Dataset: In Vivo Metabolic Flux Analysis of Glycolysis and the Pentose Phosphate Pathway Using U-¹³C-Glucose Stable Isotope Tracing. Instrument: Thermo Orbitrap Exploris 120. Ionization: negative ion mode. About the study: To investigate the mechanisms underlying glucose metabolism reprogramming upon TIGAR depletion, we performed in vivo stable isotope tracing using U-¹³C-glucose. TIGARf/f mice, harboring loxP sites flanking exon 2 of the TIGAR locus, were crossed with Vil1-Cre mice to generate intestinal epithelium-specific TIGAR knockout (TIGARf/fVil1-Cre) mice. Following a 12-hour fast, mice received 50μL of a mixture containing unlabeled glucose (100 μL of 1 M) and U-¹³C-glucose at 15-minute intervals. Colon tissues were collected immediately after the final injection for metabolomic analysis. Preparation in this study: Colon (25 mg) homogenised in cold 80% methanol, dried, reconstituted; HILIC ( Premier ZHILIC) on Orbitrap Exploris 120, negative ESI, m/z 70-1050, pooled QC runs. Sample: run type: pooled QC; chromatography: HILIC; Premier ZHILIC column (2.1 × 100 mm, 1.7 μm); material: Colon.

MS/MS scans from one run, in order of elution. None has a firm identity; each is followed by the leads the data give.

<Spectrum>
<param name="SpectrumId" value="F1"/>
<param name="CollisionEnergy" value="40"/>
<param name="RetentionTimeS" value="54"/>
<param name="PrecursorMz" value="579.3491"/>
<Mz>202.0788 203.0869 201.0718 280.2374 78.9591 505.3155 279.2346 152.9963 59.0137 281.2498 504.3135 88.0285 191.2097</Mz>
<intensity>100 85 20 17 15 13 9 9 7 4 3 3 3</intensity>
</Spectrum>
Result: Best ion formula, uncertain: C28H53NO9P-. The selected precursor is its M+1 isotope peak. (p = 0.81)

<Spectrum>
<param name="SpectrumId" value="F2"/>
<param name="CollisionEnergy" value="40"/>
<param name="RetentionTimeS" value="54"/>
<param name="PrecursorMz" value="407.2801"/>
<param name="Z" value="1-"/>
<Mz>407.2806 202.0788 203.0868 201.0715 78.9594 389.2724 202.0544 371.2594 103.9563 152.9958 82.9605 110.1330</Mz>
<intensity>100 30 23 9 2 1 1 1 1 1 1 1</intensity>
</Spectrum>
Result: Composition C24H39O5-; not identified further.

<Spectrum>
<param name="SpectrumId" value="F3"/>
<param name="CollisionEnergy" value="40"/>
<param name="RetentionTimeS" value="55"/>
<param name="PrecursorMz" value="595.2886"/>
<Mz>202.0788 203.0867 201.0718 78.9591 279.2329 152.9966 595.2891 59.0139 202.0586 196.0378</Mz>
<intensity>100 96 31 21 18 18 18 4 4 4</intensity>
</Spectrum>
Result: A weak lead: LPI 18:2, C27H49O12P, [M-H]-. (p = 0.63).
Fragment ions: 595.2891 precursor | 279.2329 C18H31O2- | 152.9966 C3H6O5P- | 78.9591 O3P- | 59.0139 C2H3O2-

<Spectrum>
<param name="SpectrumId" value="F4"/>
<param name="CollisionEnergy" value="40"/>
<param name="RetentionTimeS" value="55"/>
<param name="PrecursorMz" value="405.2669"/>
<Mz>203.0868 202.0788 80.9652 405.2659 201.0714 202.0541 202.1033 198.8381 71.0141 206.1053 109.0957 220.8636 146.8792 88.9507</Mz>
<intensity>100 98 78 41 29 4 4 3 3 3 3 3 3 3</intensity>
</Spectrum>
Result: Candidate ion formulas, none certain: C21H41O5S- (score 0.11, explains 75%).

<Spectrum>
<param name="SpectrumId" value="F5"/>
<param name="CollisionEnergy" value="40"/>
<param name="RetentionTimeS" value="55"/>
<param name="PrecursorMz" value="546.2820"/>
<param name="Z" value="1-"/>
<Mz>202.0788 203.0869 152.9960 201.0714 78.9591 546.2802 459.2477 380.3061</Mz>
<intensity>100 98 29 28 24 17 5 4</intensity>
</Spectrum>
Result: Best ion formula, uncertain: C24H46NNaO9P-. This ion alone may not settle the call. (p = 0.87).
Fragment ions: 546.2802 precursor | 78.9591 O3P-

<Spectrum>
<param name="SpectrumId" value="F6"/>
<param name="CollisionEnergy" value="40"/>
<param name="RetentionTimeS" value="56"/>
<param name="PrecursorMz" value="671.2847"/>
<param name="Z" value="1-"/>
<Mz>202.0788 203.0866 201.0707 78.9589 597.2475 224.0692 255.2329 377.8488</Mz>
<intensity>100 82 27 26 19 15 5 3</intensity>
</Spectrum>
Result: Candidate ion formulas, none certain: C32H48O13P- (score 0.23, explains 96%).

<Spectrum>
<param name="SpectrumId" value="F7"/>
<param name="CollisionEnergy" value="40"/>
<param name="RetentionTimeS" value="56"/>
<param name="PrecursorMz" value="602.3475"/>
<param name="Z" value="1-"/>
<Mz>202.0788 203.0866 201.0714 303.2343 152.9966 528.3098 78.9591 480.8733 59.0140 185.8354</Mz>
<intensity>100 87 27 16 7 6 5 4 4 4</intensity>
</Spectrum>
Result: A weak lead: LPC 20:4, C28H50NO7P, [M+CH3COO]-. (p = 0.50).
Fragment ions: 528.3098 C27H47NO7P- (loss of C3H6O2) | 152.9966 C3H6O5P- | 78.9591 O3P-

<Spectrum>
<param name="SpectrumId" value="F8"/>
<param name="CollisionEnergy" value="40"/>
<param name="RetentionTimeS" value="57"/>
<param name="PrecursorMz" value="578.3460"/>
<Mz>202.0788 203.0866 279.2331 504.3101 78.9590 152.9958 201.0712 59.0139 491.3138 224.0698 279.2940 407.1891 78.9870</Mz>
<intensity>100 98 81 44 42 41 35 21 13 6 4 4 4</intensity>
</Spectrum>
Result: Best ion formula, uncertain: C28H53NO9P-. (p = 0.83).
Fragment ions: 504.3101 C25H47NO7P- (loss of C3H6O2) | 491.3138 C25H48O7P- (loss of C3H5NO2) | 279.2331 C18H31O2- | 224.0698 C7H15NO5P- | 152.9958 C3H6O5P- | 78.9590 O3P- | 59.0139 C2H3O2-

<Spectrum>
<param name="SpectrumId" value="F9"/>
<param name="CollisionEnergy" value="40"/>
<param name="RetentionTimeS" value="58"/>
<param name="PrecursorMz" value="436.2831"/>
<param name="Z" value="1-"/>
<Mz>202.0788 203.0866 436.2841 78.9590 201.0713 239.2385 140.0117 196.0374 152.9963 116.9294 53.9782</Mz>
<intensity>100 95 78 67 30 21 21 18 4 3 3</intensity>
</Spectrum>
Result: A weak lead: LPE O-16:1, C21H44NO6P, [M-H]-. (p = 0.60).
Fragment ions: 436.2841 precursor | 239.2385 C16H31O- | 196.0374 C5H11NO5P- | 152.9963 C3H6O5P- | 140.0117 C2H7NO4P- | 78.9590 O3P-

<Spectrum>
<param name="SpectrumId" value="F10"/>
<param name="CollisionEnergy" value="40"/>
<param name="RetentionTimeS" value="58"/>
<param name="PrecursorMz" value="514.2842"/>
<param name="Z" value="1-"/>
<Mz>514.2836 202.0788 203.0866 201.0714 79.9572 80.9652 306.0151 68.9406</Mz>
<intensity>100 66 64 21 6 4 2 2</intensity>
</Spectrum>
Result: [M-H]- of C26H45NO7S; probably Taurocholic acid, CC(CCC(=O)NCCS(=O)(=O)O)C1CCC2C3C(O)CC4CC(O)CCC4(C)C3CC(O)C12C or a near isomer. (p = 0.71).
Fragment ions: 514.2836 precursor | 80.9652 HO3S-
Possible structures for C26H45NO7S [M-H]- (probability): CC(CCC(=O)NCCS(=O)(=O)O)C1CCC2C3(O)CCC4CC(O)CCC4(C)C3CC(O)C12C 0.06 | Taurocholic acid, CC(CCC(=O)NCCS(=O)(=O)O)C1CCC2C3C(O)CC4CC(O)CCC4(C)C3CC(O)C12C 0.05 | CC(CCC(=O)NCCS(=O)(=O)O)C1CCC2C3CC(O)C4CC(O)CCC4(C)C3CC(O)C12C 0.05 | CC(CCC(=O)NCCS(=O)(=O)O)C1C(O)CC2C3C(O)CC4CC(O)CCC4(C)C3CCC21C 0.03 | taurohyocholic acid, CC(CCC(=O)NCCS(=O)(=O)O)C1CCC2C3C(O)C(O)C4CC(O)CCC4(C)C3CCC12C 0.03 | none of these 0.78

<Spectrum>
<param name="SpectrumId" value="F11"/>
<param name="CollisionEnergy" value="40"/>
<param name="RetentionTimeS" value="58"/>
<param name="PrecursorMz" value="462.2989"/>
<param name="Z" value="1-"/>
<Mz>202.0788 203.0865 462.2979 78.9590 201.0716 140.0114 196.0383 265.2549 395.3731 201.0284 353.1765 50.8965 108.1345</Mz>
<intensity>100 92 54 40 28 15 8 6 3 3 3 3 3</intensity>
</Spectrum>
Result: C23H45NO6P-; most likely C23H46NO6P as [M-H]-. No structure assigned. (p = 0.94).
Fragment ions: 462.2979 precursor | 196.0383 C5H11NO5P- | 140.0114 C2H7NO4P- | 78.9590 O3P-

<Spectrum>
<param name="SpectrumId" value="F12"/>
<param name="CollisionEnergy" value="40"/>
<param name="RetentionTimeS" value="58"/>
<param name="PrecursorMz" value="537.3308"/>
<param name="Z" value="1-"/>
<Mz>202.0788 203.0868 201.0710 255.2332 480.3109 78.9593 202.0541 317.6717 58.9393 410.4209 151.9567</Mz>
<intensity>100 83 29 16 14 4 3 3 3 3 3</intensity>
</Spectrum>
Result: Candidate ion formulas, none certain: C25H50N2O8P- (score 0.20, explains 85%).

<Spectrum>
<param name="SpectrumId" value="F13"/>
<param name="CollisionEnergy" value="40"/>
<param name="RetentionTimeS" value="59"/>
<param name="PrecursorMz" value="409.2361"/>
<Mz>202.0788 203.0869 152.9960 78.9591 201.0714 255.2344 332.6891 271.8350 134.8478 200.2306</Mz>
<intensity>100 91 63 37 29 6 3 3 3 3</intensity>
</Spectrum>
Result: Composition C19H38O7P-; not identified further.

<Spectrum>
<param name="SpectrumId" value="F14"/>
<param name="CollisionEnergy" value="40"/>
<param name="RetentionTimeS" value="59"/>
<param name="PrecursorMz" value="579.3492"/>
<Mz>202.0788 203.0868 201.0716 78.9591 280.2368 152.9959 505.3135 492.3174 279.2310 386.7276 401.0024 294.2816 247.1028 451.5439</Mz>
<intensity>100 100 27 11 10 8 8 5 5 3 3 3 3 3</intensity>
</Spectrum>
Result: A weak lead: PS O-22:1, C28H54NO9P, [M-H]-. The selected precursor is its M+1 isotope peak. (p = 0.61)

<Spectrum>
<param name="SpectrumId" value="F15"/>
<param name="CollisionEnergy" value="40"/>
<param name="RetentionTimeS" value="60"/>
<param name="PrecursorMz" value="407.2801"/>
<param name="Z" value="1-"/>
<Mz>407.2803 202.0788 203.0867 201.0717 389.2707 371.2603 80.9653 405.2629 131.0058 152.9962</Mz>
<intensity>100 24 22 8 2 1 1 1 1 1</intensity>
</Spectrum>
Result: Composition C24H39O5-; not identified further.

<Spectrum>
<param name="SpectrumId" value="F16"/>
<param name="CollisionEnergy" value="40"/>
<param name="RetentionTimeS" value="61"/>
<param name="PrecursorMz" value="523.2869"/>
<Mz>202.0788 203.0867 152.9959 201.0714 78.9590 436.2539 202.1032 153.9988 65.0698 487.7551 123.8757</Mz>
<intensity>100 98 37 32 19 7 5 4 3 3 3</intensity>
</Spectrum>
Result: Composition C24H45NO9P-; not identified further. The selected precursor is its M+1 isotope peak. (p = 0.98)

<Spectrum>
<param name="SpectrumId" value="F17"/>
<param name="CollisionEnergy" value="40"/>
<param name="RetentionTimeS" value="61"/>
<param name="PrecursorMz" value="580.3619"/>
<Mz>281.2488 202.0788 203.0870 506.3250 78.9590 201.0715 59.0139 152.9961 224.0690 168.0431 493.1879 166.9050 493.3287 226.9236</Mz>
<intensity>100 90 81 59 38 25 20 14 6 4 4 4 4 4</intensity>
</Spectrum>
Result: A weak lead: LPC 18:1, C26H52NO7P, [M+CH3COO]-. (p = 0.58).
Fragment ions: 506.3250 C25H49NO7P- (loss of C3H6O2) | 281.2488 C18H33O2- | 224.0690 C7H15NO5P- | 168.0431 C4H11NO4P- | 152.9961 C3H6O5P- | 78.9590 O3P- | 59.0139 C2H3O2-

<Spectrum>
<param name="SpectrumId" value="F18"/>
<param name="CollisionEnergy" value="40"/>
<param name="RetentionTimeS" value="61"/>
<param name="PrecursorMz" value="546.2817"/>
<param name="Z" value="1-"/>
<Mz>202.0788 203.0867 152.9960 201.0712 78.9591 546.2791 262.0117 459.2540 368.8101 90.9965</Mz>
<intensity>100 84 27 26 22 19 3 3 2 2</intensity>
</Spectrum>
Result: Best ion formula, uncertain: C24H46NNaO9P-. This ion alone may not settle the call. (p = 0.70).
Fragment ions: 546.2791 precursor | 78.9591 O3P-

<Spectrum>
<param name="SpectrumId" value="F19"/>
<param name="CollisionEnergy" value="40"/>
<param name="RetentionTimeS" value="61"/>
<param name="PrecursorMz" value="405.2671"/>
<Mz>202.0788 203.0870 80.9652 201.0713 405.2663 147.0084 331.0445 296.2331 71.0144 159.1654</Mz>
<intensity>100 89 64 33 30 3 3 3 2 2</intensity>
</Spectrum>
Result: Candidate ion formulas, none certain: C21H41O5S- (score 0.61, explains 84%).

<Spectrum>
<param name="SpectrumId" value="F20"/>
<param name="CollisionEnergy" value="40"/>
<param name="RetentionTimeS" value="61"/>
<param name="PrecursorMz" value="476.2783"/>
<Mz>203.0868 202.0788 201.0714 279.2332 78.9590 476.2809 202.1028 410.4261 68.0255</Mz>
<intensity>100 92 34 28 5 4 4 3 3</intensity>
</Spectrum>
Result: Best ion formula, uncertain: C23H43NO7P-. This ion alone may not settle the call. (p = 0.63).
Fragment ions: 476.2809 precursor | 279.2332 C18H31O2- | 78.9590 O3P-

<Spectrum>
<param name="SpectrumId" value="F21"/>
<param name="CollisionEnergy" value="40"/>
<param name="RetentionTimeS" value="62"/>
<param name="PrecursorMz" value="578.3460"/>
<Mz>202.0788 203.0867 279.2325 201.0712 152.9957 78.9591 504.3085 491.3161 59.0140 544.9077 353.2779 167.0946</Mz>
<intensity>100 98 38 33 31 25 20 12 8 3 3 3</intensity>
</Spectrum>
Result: Best ion formula, uncertain: C28H53NO9P-. (p = 0.83).
Fragment ions: 504.3085 C25H47NO7P- (loss of C3H6O2) | 279.2325 C18H31O2- | 152.9957 C3H6O5P- | 78.9591 O3P- | 59.0140 C2H3O2-

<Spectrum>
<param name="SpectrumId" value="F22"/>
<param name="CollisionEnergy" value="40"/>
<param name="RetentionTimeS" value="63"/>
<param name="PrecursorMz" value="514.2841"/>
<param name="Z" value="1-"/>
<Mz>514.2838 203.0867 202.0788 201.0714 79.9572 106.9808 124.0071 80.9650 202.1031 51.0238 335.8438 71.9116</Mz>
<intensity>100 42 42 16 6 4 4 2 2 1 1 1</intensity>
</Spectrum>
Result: [M-H]- of C26H45NO7S; probably Taurocholic acid, CC(CCC(=O)NCCS(=O)(=O)O)C1CCC2C3C(O)CC4CC(O)CCC4(C)C3CC(O)C12C or a near isomer. (p = 0.71).
Fragment ions: 514.2838 precursor | 124.0071 C2H6NO3S- | 106.9808 C2H3O3S- | 80.9650 HO3S-
Possible structures for C26H45NO7S [M-H]- (probability): CC(CCC(=O)NCCS(=O)(=O)O)C1CCC2C3(O)CCC4CC(O)CCC4(C)C3CC(O)C12C 0.06 | Taurocholic acid, CC(CCC(=O)NCCS(=O)(=O)O)C1CCC2C3C(O)CC4CC(O)CCC4(C)C3CC(O)C12C 0.05 | CC(CCC(=O)NCCS(=O)(=O)O)C1CCC2C3CC(O)C4CC(O)CCC4(C)C3CC(O)C12C 0.05 | CC(CCC(=O)NCCS(=O)(=O)O)C1C(O)CC2C3C(O)CC4CC(O)CCC4(C)C3CCC21C 0.03 | taurohyocholic acid, CC(CCC(=O)NCCS(=O)(=O)O)C1CCC2C3C(O)C(O)C4CC(O)CCC4(C)C3CCC12C 0.03 | none of these 0.78

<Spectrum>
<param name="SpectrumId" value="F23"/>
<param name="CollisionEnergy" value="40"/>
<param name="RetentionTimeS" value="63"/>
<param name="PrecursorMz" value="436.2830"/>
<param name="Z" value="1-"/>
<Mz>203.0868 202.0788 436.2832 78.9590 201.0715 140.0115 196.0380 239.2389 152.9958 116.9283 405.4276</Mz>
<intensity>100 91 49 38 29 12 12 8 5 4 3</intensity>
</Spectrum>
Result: Composition C21H43NO6P-; not identified further. (p = 1.00).
Fragment ions: 436.2832 precursor | 239.2389 C16H31O- | 196.0380 C5H11NO5P- | 152.9958 C3H6O5P- | 140.0115 C2H7NO4P- | 78.9590 O3P-

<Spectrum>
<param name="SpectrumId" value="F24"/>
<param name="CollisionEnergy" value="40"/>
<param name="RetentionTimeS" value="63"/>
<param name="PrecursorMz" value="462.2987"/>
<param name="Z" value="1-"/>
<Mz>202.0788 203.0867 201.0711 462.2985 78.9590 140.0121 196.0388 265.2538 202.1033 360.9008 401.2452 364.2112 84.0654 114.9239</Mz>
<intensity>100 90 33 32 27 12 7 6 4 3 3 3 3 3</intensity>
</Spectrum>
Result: C23H45NO6P-; most likely C23H46NO6P as [M-H]-. No structure assigned. (p = 0.94).
Fragment ions: 462.2985 precursor | 265.2538 C18H33O- | 196.0388 C5H11NO5P- | 140.0121 C2H7NO4P- | 78.9590 O3P-

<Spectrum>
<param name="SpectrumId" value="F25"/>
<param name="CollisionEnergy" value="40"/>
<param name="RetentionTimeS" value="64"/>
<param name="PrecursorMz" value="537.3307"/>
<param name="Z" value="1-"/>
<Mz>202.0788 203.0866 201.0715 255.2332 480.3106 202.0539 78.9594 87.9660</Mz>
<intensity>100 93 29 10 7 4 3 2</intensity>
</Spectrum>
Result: Candidate ion formulas, none certain: C25H50N2O8P- (score 0.18, explains 96%).

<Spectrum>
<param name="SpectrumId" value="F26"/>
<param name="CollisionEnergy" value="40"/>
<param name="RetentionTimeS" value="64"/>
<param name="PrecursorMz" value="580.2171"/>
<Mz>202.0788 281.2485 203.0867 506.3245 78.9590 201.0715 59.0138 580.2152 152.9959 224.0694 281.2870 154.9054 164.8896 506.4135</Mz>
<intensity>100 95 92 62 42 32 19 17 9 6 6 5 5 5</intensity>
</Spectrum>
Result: Fragments with one fitting formula: 59.0138 C2H3O2-. Candidate ion formulas, none certain: C26H43ClNO7S2- (score 0.09, explains 70%). The spectrum may be mixed.

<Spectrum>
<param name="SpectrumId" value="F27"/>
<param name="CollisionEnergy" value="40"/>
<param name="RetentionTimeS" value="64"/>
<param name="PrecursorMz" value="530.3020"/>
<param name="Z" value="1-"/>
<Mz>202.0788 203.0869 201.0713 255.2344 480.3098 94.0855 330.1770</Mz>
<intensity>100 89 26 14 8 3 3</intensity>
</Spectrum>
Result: Candidate ion formulas, none certain: C24H50ClNO7P- (score 0.13, explains 80%).

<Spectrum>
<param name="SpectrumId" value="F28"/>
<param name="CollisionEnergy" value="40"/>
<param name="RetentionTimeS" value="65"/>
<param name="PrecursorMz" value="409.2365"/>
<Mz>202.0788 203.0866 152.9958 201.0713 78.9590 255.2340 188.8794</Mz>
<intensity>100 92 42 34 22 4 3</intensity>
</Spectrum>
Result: Composition C19H38O7P-; not identified further.

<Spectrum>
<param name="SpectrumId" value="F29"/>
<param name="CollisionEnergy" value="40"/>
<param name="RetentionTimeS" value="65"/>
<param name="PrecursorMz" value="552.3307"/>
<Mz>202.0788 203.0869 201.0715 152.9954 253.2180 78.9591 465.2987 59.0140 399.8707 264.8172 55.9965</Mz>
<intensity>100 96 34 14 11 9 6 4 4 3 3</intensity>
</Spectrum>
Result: Best ion formula, uncertain: C26H51NO9P-. (p = 0.78).
Fragment ions: 465.2987 C23H46O7P- (loss of C3H5NO2) | 253.2180 C16H29O2- | 152.9954 C3H6O5P- | 78.9591 O3P- | 59.0140 C2H3O2-
